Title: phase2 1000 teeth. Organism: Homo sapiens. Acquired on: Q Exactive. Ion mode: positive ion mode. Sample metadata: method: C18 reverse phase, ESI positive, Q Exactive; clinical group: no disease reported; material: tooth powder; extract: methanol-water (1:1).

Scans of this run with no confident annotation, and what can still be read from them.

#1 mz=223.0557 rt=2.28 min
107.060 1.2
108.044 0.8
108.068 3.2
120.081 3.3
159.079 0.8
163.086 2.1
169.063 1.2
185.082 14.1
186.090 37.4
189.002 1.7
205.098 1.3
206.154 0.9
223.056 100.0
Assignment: Best ion formula, uncertain: C10H10ClN4+. The selected precursor is its M+2 isotope peak. Estimated probability 0.62.

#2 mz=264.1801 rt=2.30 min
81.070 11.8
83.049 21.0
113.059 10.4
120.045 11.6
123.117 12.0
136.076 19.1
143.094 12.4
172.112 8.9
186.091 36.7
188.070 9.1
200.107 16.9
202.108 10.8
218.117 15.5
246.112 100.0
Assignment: Best ion formula, uncertain: C12H26NO5+. This scan alone may not settle the call.

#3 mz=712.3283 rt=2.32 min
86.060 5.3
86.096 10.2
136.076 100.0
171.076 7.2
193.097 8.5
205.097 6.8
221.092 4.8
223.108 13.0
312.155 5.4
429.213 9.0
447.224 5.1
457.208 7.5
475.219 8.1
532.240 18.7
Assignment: Ion C34H46N7O10+, likely [M+H]+ of C34H45N7O10; structure open. Estimated probability 0.88.
Structure candidates for C34H45N7O10 [M+H]+, most likely first: CC(C)CC(NC(=O)C1CCC(=O)N1)C(=O)NC(CO)C(=O)NC(Cc1ccc(O)cc1)C(=O)NCC(=O)NC(Cc1ccc(O)cc1)C(N)=O (in silico) (0.11) | CCC(C)C(NC(=O)C1CCC(=O)N1)C(=O)NC(CO)C(=O)NC(Cc1ccc(O)cc1)C(=O)NCC(=O)NC(Cc1ccc(O)cc1)C(N)=O (in silico) (0.03) | something else (0.86)
Fragment ions: m/z 86.060 C4H8NO+ | m/z 86.096 C5H12N+ | m/z 136.076 C8H10NO+ | m/z 171.076 C7H11N2O3+ | m/z 193.097 C10H13N2O2+ | m/z 205.097 C11H13N2O2+ | m/z 221.092 C11H13N2O3+ | m/z 223.108 C11H15N2O3+ | m/z 312.155 C14H22N3O5+ | m/z 475.219 C23H31N4O7+ | m/z 532.240 C25H34N5O8+

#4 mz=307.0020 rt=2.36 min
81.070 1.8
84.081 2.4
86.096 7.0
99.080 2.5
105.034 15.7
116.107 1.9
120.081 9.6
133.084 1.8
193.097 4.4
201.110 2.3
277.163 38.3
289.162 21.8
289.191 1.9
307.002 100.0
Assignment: Composition C10H9ClN4NaO2S+; not identified further. This ion alone may not settle the call.

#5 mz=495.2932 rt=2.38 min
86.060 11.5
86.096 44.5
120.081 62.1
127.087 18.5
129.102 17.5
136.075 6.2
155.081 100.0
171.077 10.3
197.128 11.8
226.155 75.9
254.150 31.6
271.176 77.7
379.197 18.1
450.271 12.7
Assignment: Ion C23H39N6O6+, likely [M+H]+ of C23H38N6O6; structure open. Estimated probability 0.87.
Fragment ions: m/z 86.060 C4H8NO+ | m/z 86.096 C5H12N+ | m/z 120.081 C8H10N+ | m/z 127.087 C6H11N2O+ | m/z 129.102 C6H13N2O+ | m/z 136.075 C8H10NO+ | m/z 155.081 C7H11N2O2+ | m/z 171.077 C7H11N2O3+ | m/z 197.128 C10H17N2O2+ | m/z 226.155 C11H20N3O2+ | m/z 254.150 C12H20N3O3+ | m/z 271.176 C12H23N4O3+ | m/z 379.197 C18H27N4O5+ | m/z 450.271 C22H36N5O5+ (CH3NO lost)

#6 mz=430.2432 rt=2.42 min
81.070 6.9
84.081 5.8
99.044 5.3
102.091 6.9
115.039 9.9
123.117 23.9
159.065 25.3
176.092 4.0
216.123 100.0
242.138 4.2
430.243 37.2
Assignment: [M+H]+ of C21H35NO8, probably COC(=O)CCC(=O)OCCN1C(C)(C)CC(OC(=O)CCC(=O)OC)CC1(C)C. Estimated probability 0.78.
Structure candidates for C21H35NO8 [M+H]+, most likely first: COC(=O)CCC(=O)OCCN1C(C)(C)CC(OC(=O)CCC(=O)OC)CC1(C)C (0.78) | something else (0.22)
Fragment ions: m/z 81.070 C6H9+ | m/z 84.081 C5H10N+ tetrahydropyridinium (piperidine type) | m/z 99.044 C5H7O2+ | m/z 102.091 C5H12NO+ | m/z 115.039 C5H7O3+ (*C(=O)CCC(=O)OC) | m/z 123.117 C9H15+ | m/z 159.065 C7H11O4+ (*CCOC(=O)CCC(=O)OC) | m/z 176.092 C7H14NO4+ | m/z 216.123 C10H18NO4+ | m/z 242.138 C12H20NO4+ | m/z 430.243 C21H36NO8+ (precursor)

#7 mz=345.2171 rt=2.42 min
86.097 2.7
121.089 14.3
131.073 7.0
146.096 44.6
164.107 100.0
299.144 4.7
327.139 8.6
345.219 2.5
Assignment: Best ion formula, uncertain: C20H29N2O3+. Estimated probability 0.61.
Fragment ions: m/z 121.089 C8H11N+• | m/z 146.096 C10H12N+ | m/z 164.107 C10H14NO+ | m/z 345.219 C20H29N2O3+ (precursor)

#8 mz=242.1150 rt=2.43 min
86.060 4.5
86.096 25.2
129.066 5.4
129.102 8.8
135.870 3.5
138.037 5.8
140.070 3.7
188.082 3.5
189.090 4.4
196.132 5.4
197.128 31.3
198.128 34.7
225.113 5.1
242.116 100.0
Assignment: Fragments with one fitting formula: 129.066 C5H9N2O2+, 86.096 C5H12N+, 86.060 C4H8NO+.

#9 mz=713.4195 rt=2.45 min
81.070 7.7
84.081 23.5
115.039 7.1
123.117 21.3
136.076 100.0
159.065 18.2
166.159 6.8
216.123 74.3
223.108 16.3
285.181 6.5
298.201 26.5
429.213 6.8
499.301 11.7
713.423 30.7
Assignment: Fragments with one fitting formula: 166.159 C11H20N+, 136.076 C8H10NO+, 123.117 C9H15+, 115.039 C5H7O3+, 84.081 C5H10N+, 81.070 C6H9+. Tentative formulas, best first: C36H61N2O12+, score 0.24.

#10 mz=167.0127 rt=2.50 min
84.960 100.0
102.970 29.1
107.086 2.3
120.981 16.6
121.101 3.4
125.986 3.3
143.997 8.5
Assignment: Likely inorganic or metal-containing ion. Estimated probability 0.80.

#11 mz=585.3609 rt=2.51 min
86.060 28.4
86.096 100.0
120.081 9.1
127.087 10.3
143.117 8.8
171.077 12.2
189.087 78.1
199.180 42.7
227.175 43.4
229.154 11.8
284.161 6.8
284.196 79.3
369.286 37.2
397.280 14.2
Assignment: Best ion formula, uncertain: C27H49N6O8+. Estimated probability 0.62.
Fragment ions: m/z 86.060 C4H8NO+ | m/z 86.096 C5H12N+ | m/z 120.081 C8H10N+ | m/z 127.087 C6H11N2O+ | m/z 143.117 C7H15N2O+ | m/z 171.077 C7H11N2O3+ | m/z 189.087 C7H13N2O4+ | m/z 199.180 C11H23N2O+ | m/z 227.175 C12H23N2O2+ | m/z 229.154 C11H21N2O3+ | m/z 284.161 C13H22N3O4+ | m/z 284.196 C14H26N3O3+ | m/z 369.286 C19H37N4O3+

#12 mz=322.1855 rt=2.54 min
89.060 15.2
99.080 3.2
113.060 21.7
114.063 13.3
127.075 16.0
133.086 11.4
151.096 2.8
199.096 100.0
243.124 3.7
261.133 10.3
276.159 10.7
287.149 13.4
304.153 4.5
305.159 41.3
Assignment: Ion C14H28NO7+, likely [M+NH4]+ of C14H24O7; structure open. Estimated probability 0.92.
Fragment ions: m/z 89.060 C4H9O2+ | m/z 113.060 C6H9O2+ | m/z 127.075 C7H11O2+ | m/z 133.086 C6H13O3+ | m/z 261.133 C12H21O6+ (C2H7NO lost) | m/z 287.149 C14H23O6+ (H2O + NH3 lost) | m/z 305.159 C14H25O7+ (NH3 lost)

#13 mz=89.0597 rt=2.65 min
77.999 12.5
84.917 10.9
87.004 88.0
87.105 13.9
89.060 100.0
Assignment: Best ion formula, uncertain: C4H9O2+.

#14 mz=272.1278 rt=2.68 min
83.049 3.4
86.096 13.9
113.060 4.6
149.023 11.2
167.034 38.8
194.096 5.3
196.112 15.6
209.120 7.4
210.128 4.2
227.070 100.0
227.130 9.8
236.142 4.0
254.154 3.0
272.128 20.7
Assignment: Best ion formula, uncertain: C16H18NO3+. Estimated probability 0.87.
Structure candidates for C16H17NO3 [M+H]+, most likely first: CN(C)Cc1c(O)ccc(C(=O)c2ccccc2)c1O (0.26) | CN(C)Cc1cc(C(=O)c2ccccc2)c(O)cc1O (0.18) | something else (0.56)
Fragment ions: m/z 86.096 C5H12N+ | m/z 113.060 C6H9O2+ | m/z 149.023 C8H5O3+ | m/z 194.096 C14H12N+ (C2H6O3 lost) | m/z 196.112 C14H14N+ (C2H4O3 lost) | m/z 210.128 C15H16N+ (CH2O3 lost) | m/z 227.070 C14H11O3+ (C2H7N lost) | m/z 272.128 C16H18NO3+ (precursor)

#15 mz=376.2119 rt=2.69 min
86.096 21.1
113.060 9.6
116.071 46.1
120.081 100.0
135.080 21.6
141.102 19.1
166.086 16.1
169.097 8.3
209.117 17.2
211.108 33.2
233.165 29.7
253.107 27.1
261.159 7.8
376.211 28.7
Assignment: [M+H]+ of C21H29NO5, probably CC(C)(c1ccc(OCC(O)CN)cc1)c1ccc(OCC(O)CO)cc1. This scan alone may not settle the call. Estimated probability 0.73.
Structure candidates for C21H29NO5 [M+H]+, most likely first: CC(C)(c1ccc(OCC(O)CN)cc1)c1ccc(OCC(O)CO)cc1 (0.73) | something else (0.27)
Fragment ions: m/z 86.096 C5H12N+ | m/z 113.060 C6H9O2+ | m/z 116.071 C5H10NO2+ | m/z 120.081 C8H10N+ | m/z 135.080 C9H11O+ | m/z 166.086 C9H12NO2+ (*c1ccc(OCC(O)CN)cc1) | m/z 209.117 C12H17O3+ (*C(C)(C)c1ccc(OCC(O)CO)cc1) | m/z 253.107 C13H17O5+ | m/z 376.211 C21H30NO5+ (precursor)

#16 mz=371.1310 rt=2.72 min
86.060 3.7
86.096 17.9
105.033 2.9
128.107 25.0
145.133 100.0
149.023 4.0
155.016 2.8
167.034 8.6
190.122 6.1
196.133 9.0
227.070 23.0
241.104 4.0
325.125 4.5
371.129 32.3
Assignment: Fragments with one fitting formula: 145.133 C7H17N2O+, 128.107 C7H14NO+, 86.096 C5H12N+.

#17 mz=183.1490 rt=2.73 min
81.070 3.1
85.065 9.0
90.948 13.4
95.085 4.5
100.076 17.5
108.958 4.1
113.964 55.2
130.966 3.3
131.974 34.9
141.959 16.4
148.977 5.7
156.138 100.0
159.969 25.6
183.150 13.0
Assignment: Best ion formula, uncertain: C10H19N2O+. This scan alone may not settle the call. Some main peaks are unassigned, so the spectrum may be mixed.

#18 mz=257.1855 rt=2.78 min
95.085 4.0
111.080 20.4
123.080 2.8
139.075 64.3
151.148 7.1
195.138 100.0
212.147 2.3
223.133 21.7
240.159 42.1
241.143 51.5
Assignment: Ion C13H25N2O3+, likely [M+NH4]+ of C13H21NO3; structure open. Estimated probability 0.83.
Fragment ions: m/z 111.080 C7H11O+ | m/z 139.075 C8H11O2+ | m/z 151.148 C11H19+ | m/z 195.138 C12H19O2+ (CH6N2O lost) | m/z 240.159 C13H22NO3+ (NH3 lost)

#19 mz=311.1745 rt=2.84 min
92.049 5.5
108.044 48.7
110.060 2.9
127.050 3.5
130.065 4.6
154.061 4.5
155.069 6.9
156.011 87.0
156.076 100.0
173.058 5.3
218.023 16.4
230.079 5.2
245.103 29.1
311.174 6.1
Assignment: Fragments with one fitting formula: 92.049 C6H6N+.

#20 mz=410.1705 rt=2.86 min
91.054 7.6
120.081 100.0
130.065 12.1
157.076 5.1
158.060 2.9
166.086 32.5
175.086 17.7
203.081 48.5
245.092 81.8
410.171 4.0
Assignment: Ion C22H24N3O5+, likely [M+H]+ of C22H23N3O5; structure open. Estimated probability 0.81.
Structure candidates for C22H23N3O5 [M+H]+, most likely first: O=C(CC1NC(=O)C(Cc2ccccc2)NC1=O)NC(Cc1ccccc1)C(=O)O (in silico) (0.17) | something else (0.83)
Fragment ions: m/z 91.054 C7H7+ | m/z 120.081 C8H10N+ | m/z 130.065 C9H8N+ | m/z 157.076 C10H9N2+ | m/z 166.086 C9H12NO2+ | m/z 175.086 C10H11N2O+ | m/z 203.081 C11H11N2O2+ | m/z 245.092 C13H13N2O3+ | m/z 410.171 C22H24N3O5+ (precursor)

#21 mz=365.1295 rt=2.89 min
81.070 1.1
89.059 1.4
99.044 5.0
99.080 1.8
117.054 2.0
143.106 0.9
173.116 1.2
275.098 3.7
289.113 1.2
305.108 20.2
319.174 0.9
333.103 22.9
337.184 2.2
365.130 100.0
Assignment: Neutral losses: CH4O to 333.103, C2H4O2 to 305.108. Fragments with one fitting formula: 117.054 C5H9O3+, 99.080 C6H11O+, 99.044 C5H7O2+, 89.059 C4H9O2+. Tentative formulas, best first: C21H18FN2O3+, score 0.13.

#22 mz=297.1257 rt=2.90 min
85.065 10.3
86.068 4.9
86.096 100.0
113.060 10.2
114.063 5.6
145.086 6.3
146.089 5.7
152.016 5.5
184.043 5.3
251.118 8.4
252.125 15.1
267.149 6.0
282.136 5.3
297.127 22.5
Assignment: Fragments with one fitting formula: 145.086 C7H13O3+, 113.060 C6H9O2+, 86.096 C5H12N+, 85.065 C5H9O+. Tentative formulas, best first: C14H21N2O3S+, score 0.24.

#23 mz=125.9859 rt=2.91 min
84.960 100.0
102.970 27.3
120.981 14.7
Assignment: Reads as calcium adduct ion (CaC3H4NO2+). Estimated probability 0.65.

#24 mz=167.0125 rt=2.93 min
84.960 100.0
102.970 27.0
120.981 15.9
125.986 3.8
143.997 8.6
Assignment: Likely inorganic or metal-containing ion. Estimated probability 0.80.

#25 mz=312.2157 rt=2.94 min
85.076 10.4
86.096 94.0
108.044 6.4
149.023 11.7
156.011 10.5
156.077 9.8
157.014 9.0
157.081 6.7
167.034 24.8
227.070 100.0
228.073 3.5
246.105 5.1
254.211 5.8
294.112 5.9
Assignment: Fragments with one fitting formula: 86.096 C5H12N+, 85.076 C4H9N2+.

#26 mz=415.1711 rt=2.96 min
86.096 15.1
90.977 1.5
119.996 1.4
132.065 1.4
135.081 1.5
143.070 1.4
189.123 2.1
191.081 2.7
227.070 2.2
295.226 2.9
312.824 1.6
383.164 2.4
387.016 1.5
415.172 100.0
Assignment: Fragments with one fitting formula: 143.070 C7H11O3+, 135.081 C9H11O+, 132.065 C5H10NO3+, 86.096 C5H12N+. Tentative formulas, best first: C19H31N2O4S2+, score 0.21.

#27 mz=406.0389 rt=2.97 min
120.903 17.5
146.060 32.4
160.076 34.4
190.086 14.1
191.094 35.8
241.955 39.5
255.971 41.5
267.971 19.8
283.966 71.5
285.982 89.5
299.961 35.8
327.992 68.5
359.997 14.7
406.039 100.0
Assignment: Neutral losses: C2H6O to 359.997, C6H6 to 327.992. Tentative formulas, best first: C17H17BrN3O4+, score 0.64. If right, neutral C17H16BrN3O4, [M+H]+. If C17H17BrN3O4+: assigned ions: 359.997 C15H11BrN3O3+, 327.992 C11H11BrN3O4+, 299.961 C9H7BrN3O4+, 285.982 C9H9BrN3O3+, 283.966 C9H7BrN3O3+, 267.971 C9H7BrN3O2+, 255.971 C8H7BrN3O2+, 241.955 C7H5BrN3O2+, 190.086 C11H12NO2+, 160.076 C10H10NO+, 146.060 C9H8NO+.

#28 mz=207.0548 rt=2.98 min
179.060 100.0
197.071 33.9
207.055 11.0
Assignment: [M+H-H2O]+ of C13H8N2O2, probably phenazine-1-carboxylic acid, O=C(O)c1cccc2nc3ccccc3nc12. Estimated probability 0.88.
Structure candidates for C13H8N2O2 [M+H-H2O]+, most likely first: phenazine-1-carboxylic acid, O=C(O)c1cccc2nc3ccccc3nc12 (0.88) | something else (0.12)
Fragment ions: m/z 179.060 C12H7N2+ (CO lost) | m/z 207.055 C13H7N2O+ (precursor)

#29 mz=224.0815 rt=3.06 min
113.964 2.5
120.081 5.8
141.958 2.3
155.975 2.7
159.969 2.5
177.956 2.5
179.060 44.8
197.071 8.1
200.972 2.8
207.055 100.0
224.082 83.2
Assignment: [M+H]+ of C13H9N3O, probably phenazine-1-carboxamide, NC(=O)c1cccc2nc3ccccc3nc12. Estimated probability 0.86.
Structure candidates for C13H9N3O [M+H]+, most likely first: phenazine-1-carboxamide, NC(=O)c1cccc2nc3ccccc3nc12 (0.86) | something else (0.14)
Fragment ions: m/z 179.060 C12H7N2+ (CH3NO lost) | m/z 197.071 C12H9N2O+ (HCN lost) | m/z 207.055 C13H7N2O+ (NH3 lost) | m/z 224.082 C13H10N3O+ (precursor)
